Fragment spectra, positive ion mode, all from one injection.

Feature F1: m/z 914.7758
597.4782 16 C38H63NO4+•
599.5023 9 C39H67O4+
601.5206 6 C39H69O4+
879.7427 100 C57H99O6+ loss of H2O + NH3
914.7743 63 C57H104NO7+ (precursor)
Call: Best ion formula, uncertain: C57H104NO7+. Elutes at 543 s.

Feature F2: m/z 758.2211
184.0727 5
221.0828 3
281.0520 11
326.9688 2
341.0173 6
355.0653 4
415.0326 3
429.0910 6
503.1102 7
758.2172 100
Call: Reads as siloxane background ion. Confidence 0.95. Elutes at 548 s.

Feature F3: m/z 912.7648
575.5029 28 C37H67O4+
577.5202 6 C37H69O4+
599.5002 13 C39H67O4+
613.4851 6 C39H65O5+
615.4984 23 C39H67O5+
617.5142 5 C39H69O5+
621.4867 4
877.7276 46 C57H97O6+ loss of H2O + NH3
895.7328 14 C57H99O7+ loss of NH3
912.7612 100 C57H102NO7+ (precursor)
Call: Best ion formula, uncertain: C57H102NO7+. Elutes at 548 s.

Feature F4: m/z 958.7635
88.1136 10
301.1391 24 C16H22NaO4+
605.5539 36 C39H73O4+
639.4963 7 C39H68NaO5+
641.5291 15 C36H74NaO7+
659.5250 13
663.4692 7
680.6184 100
905.7663 8
923.7719 27
Call: Best ion formula, uncertain: C56H105NNaO9+. Another ion of the same compound would help confirm this. Confidence 0.73. Elutes at 558 s.

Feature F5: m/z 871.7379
277.2167 7 C18H29O2+
577.5179 14 C37H69O4+
587.5892 1
589.4819 14 C37H65O5+
615.4946 25 C39H67O5+
871.7349 100 C55H99O7+ (precursor)
Call: Best ion formula, uncertain: C55H99O7+. Elutes at 568 s.

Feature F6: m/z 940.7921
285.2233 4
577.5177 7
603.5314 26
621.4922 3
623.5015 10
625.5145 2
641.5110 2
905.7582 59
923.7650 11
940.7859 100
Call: Losses from the precursor: NH3 to 923.7650, H2O + NH3 to 905.7582. Elutes at 569 s.

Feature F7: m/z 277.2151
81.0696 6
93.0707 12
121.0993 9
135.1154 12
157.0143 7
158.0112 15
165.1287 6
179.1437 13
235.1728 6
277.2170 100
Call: The ion is C18H29O2+. Elutes at 569 s.

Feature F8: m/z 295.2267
67.0548 5 C5H7+
119.0871 5
121.1025 5
135.1186 6
151.1097 9
179.1412 37
235.1713 4
259.2001 6
277.2162 100 C18H29O2+ loss of H2O
295.2247 58 C18H31O3+ (precursor)
Call: Likely formula C18H30O3 ([M+H]+, ion C18H31O3+). This scan alone may not settle the call. Confidence 0.87. Elutes at 569 s.

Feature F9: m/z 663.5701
277.2165 14 C18H29O2+
295.2271 29 C18H31O3+
369.3514 100 C27H45+
439.1985 3
495.2657 10
551.3265 9
607.3906 11
663.5655 39 C45H75O3+ (precursor)
Call: Likely formula C45H74O3 ([M+H]+, ion C45H75O3+). Confidence 0.98. Elutes at 570 s.
Ranked candidates for C45H74O3 [M+H]+: CCCCCc1oc(CCCCCCC(=O)OC2CCC3(C)C(=CCC4C3CCC3(C)C(C(C)CCCC(C)C)CCC43)C2)c(C)c1C 0.14 | none of these 0.86

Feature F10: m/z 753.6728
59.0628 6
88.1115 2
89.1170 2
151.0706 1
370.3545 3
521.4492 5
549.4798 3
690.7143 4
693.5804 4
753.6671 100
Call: Best ion formula, uncertain: C45H89N2O6+. Another ion of the same compound would help confirm this. Elutes at 570 s.

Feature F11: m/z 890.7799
545.4546 14 C35H61O4+
569.4532 9
571.4708 11
575.5015 9 C37H67O4+
577.5167 43 C37H69O4+
591.4962 100 C37H67O5+
593.5109 7 C37H69O5+
603.5320 36 C39H71O4+
617.5108 70 C39H69O5+
873.7534 45 C55H101O7+ loss of NH3
Call: Best ion formula, uncertain: C55H104NO7+. Elutes at 576 s.

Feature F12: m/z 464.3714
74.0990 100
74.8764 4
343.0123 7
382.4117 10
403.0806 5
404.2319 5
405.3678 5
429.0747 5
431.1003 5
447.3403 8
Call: Best ion formula, uncertain: C28H50NO4+. This scan alone may not settle the call. Elutes at 577 s.

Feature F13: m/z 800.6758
161.1332 2 C12H17+
501.3941 10 C30H54NaO4+
527.4054 18 C32H56NaO4+
577.5137 55 C35H70NaO4+
798.1466 2
800.6750 100 C48H91NNaO6+ (precursor)
Call: Best ion formula, uncertain: C48H91NNaO6+. Another ion of the same compound would help confirm this. Confidence 0.73. Elutes at 577 s.

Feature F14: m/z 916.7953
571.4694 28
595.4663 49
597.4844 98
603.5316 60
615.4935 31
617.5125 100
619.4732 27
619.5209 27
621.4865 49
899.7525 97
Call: Likely formula C57H102O7 ([M+NH4]+, ion C57H106NO7+). Elutes at 578 s.

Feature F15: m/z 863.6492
88.1130 3
547.4568 2
575.4844 1 C40H63O2+
575.5040 3 C37H67O4+
576.5085 6 C37H68O4+•
603.5307 2 C39H71O4+
604.5384 10 C39H72O4+•
846.7202 1
846.8216 1
863.6510 100 C53H92KO6+ (precursor)
Call: Best ion formula, uncertain: C53H92KO6+. Elutes at 588 s.

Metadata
Run type: pooled QC
Method: positive mode QTOF lipidomics
Dataset: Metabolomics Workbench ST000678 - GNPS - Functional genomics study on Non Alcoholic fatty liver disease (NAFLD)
